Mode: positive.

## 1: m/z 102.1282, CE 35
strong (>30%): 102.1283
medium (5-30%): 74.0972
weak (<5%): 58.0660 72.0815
Precursor loses C2H4 to 74.0972. Fragment formulas: 74.0972 C4H12N+, 58.0660 C3H8N+. [M+H]+ of C6H15N; best candidate, uncertain: Triethylamine, CCN(CC)CC. Eluted at 13.1 min.
Structure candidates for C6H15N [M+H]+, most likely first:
Triethylamine, CCN(CC)CC: 55%
none of these: 45%

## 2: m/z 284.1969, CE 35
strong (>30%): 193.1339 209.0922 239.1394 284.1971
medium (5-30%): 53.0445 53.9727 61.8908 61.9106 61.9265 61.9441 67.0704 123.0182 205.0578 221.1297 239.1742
Precursor loses C2H7N to 239.1394, C3H9NO2 to 193.1339. Candidate ion formulas, none certain: C14H26N3O3+ (score 0.19, explains 30%). Eluted at 13.1 min.

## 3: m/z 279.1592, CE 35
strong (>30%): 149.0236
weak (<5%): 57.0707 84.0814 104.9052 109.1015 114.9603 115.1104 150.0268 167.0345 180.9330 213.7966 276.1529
Fragment formulas: 149.0236 C8H5O3+, 57.0707 C4H9+. Likely formula C16H22O4 ([M+H]+, ion C16H23O4+). Eluted at 13.1 min.
Structure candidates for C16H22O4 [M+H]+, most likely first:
Dibutyl phthalate, CCCCOC(=O)c1ccccc1C(=O)OCCCC: 30%
Diisobutyl phthalate, CC(C)COC(=O)c1ccccc1C(=O)OCC(C)C: 11%
none of these: 59%

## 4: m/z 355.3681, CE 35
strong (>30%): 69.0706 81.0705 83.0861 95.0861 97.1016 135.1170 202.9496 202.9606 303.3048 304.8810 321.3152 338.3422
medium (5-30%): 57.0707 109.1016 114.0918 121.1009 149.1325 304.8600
Precursor loses NH3 to 338.3422. Main product ions: 338.3422 C22H44NO+, 97.1016 C7H13+, 83.0861 C6H11+. Likely formula C22H43NO ([M+NH4]+, ion C22H47N2O+). Eluted at 13.1 min.

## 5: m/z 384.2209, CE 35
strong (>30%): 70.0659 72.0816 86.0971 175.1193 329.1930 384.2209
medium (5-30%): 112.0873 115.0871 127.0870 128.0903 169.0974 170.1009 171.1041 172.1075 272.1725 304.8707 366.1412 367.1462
Small ions: 127.0870 C6H11N2O+, 115.0871 C5H11N2O+, 86.0971 C5H12N+, 72.0816 C4H10N+, 70.0659 C4H8N+. Often a marker: 86.0971 (leucine or isoleucine immonium), 70.0659 (proline immonium); isomers are possible. The spectrum may be mixed. Eluted at 13.0 min.

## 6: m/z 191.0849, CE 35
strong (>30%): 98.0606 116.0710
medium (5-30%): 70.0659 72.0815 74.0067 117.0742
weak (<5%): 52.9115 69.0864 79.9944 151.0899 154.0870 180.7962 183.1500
Candidate ion formulas, none certain: C7H15N2O2S+ (score 0.76, explains 67%). If right, neutral C7H14N2O2S, [M+H]+. If C7H15N2O2S+: fragment formulas: 116.0710 C5H10NO2+, 98.0606 C5H8NO+, 72.0815 C4H10N+. Eluted at 13.1 min.

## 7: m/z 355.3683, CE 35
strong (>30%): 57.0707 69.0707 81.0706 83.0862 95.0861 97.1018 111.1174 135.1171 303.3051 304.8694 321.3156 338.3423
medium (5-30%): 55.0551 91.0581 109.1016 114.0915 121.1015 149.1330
Precursor loses NH3 to 338.3423. Fragments: 338.3423 C22H44NO+, 83.0862 C6H11+. Likely formula C22H43NO ([M+NH4]+, ion C22H47N2O+). Eluted at 12.9 min.

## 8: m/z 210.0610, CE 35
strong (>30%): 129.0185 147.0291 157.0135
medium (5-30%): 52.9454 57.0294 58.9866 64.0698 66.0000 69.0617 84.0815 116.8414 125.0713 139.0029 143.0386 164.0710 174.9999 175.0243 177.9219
Precursor loses H2O + NH3 to 175.0243. Tentatively Citric acid, O=C(O)CC(O)(CC(=O)O)C(=O)O or a related isomer (C6H8O7, [M+NH4]+). This scan alone may not settle the call. Eluted at 13.1 min.
Structure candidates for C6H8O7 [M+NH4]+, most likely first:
Citric acid, O=C(O)CC(O)(CC(=O)O)C(=O)O: 39%
none of these: 61%

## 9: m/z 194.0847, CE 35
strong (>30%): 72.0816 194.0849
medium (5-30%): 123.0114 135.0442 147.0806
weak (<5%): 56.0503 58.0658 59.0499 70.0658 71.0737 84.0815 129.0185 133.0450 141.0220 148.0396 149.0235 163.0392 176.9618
Fragments: 123.0114 C3H7O3S+, 72.0816 C4H10N+, 59.0499 C3H7O+. Tentative composition C7H16NO3S+. Eluted at 13.1 min.

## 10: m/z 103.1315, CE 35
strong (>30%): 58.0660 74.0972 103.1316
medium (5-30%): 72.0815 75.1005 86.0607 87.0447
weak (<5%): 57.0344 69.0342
[M+H]+ of C6H15N; best candidate, uncertain: Triethylamine, CCN(CC)CC. The selected precursor is its M+1 isotope peak. Eluted at 13.0 min.

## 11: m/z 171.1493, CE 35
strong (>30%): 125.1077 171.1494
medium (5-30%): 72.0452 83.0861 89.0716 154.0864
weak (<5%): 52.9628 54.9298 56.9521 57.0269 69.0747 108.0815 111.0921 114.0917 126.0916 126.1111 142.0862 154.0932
Precursor loses C2H6O to 125.1077. Fragment formulas: 125.1077 C7H13N2+, 89.0716 C3H9N2O+, 83.0861 C6H11+, 72.0452 C3H6NO+. Likely formula C9H18N2O ([M+H]+, ion C9H19N2O+). The spectrum may be mixed. Eluted at 13.1 min.

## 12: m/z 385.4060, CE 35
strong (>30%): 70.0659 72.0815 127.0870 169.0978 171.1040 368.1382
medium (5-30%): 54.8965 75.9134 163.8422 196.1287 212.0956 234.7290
Small ions: 169.0978 C8H13N2O2+, 127.0870 C6H11N2O+, 72.0815 C4H10N+, 70.0659 C4H8N+. Often a marker: 70.0659 (proline immonium); isomers are possible. Eluted at 13.0 min.

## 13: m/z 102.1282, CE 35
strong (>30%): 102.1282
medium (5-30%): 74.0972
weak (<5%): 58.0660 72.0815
Precursor loses C2H4 to 74.0972. Assigned ions: 74.0972 C4H12N+, 58.0660 C3H8N+. [M+H]+ of C6H15N; best candidate, uncertain: Triethylamine, CCN(CC)CC. Eluted at 12.9 min.
Structure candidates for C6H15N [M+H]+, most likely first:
Triethylamine, CCN(CC)CC: 55%
none of these: 45%

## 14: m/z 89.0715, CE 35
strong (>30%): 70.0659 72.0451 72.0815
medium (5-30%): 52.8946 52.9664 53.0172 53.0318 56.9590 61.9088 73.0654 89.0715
Precursor loses NH3 to 72.0451. Small ions: 72.0451 C3H6NO+. The spectrum may be mixed. Eluted at 13.1 min.

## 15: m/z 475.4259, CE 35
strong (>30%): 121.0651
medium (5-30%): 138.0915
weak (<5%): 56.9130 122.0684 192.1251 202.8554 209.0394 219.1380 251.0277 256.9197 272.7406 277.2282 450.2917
Fragment formulas: 138.0915 C8H12NO+, 121.0651 C8H9O+. Likely formula C30H51NO2 ([M+NH4]+, ion C30H55N2O2+). Eluted at 13.1 min.

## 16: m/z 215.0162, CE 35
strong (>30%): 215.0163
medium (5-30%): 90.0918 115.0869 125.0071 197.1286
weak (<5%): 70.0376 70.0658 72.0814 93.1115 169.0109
Precursor loses CH2O2 to 169.0109. Eluted at 13.1 min.

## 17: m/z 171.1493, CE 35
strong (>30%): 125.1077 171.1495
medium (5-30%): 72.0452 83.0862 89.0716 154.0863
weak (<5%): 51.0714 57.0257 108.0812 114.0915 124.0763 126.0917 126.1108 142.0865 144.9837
Precursor loses C2H6O to 125.1077. Fragments: 125.1077 C7H13N2+, 89.0716 C3H9N2O+, 83.0862 C6H11+, 72.0452 C3H6NO+. Likely formula C9H18N2O ([M+H]+, ion C9H19N2O+). The spectrum may be mixed. Eluted at 12.9 min.

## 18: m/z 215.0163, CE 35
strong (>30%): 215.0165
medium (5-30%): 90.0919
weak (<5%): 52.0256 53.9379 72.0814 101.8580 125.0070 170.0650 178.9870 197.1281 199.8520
Composition C6H8NaO7+; not identified further. Another ion of the same compound would help confirm this. Eluted at 13.0 min.

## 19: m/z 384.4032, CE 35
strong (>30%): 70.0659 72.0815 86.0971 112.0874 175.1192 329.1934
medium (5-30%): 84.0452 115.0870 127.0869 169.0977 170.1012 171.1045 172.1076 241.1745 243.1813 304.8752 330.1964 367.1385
Small ions: 127.0869 C6H11N2O+, 112.0874 C5H10N3+, 86.0971 C5H12N+, 72.0815 C4H10N+, 70.0659 C4H8N+. Often a marker: 86.0971 (leucine or isoleucine immonium), 70.0659 (proline immonium); isomers are possible. Eluted at 13.0 min.

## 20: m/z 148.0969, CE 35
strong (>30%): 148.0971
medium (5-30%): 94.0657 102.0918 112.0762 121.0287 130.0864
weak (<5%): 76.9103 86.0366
Precursor loses H2O to 130.0864, 2 H2O to 112.0762, CH2O2 to 102.0918, 3 H2O to 94.0657. Peaks explained: 130.0864 C6H12NO2+, 112.0762 C6H10NO+. Composition C6H14NO3+; not identified further. Eluted at 13.0 min.

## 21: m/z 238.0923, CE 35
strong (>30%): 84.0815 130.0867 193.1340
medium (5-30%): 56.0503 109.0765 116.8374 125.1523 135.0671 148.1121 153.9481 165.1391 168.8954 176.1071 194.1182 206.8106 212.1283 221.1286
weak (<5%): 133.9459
Small ions: 135.0671 C6H7N4+, 130.0867 C6H12NO2+, 109.0765 C6H9N2+, 84.0815 C5H10N+. Often a marker: 84.0815 (lysine or pipecolate immonium); isomers are possible. Eluted at 13.1 min.

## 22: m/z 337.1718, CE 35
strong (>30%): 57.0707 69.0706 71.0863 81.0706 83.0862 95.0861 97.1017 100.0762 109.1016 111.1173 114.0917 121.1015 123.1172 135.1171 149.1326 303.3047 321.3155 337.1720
Tentative composition C12H25N4O7+. This spectrum alone may not be enough to confirm it. Eluted at 13.0 min.

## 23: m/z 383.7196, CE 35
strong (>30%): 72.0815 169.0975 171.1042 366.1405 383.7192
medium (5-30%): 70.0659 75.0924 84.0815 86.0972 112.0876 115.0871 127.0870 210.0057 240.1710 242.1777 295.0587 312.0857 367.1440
Small ions: 169.0975 C8H13N2O2+, 127.0870 C6H11N2O+, 86.0972 C5H12N+, 72.0815 C4H10N+, 70.0659 C4H8N+. Often a marker: 86.0972 (leucine or isoleucine immonium), 70.0659 (proline immonium); isomers are possible. The spectrum may be mixed. Eluted at 13.1 min.

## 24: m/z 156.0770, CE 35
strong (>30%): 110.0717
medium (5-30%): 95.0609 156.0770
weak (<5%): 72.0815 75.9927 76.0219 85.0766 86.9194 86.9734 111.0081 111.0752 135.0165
Precursor loses CH2O2 to 110.0717. Fragment formulas: 110.0717 C5H8N3+, 95.0609 C5H7N2+. [M+H]+ of C6H9N3O2; best candidate, uncertain: histidine, NC(Cc1c[nH]cn1)C(=O)O. Eluted at 13.0 min.
Structure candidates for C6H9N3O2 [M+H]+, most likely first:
histidine, NC(Cc1c[nH]cn1)C(=O)O: 55%
none of these: 45%

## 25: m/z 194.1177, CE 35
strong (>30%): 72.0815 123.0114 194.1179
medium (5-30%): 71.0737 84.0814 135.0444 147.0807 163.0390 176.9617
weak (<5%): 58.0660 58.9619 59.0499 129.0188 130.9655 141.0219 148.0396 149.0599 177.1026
Small ions: 84.0814 C5H10N+, 72.0815 C4H10N+. The spectrum may be mixed. Eluted at 13.1 min.

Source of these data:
Sample origin: Bacteroides fragilis
Instrument: Thermo Q-Exactive HF
Strain: ATCC 25285
Time: 24 h
Material: microbial cells
Method: HILIC-HRMS
Treatment: 13C-labelled inulin tracer
Project: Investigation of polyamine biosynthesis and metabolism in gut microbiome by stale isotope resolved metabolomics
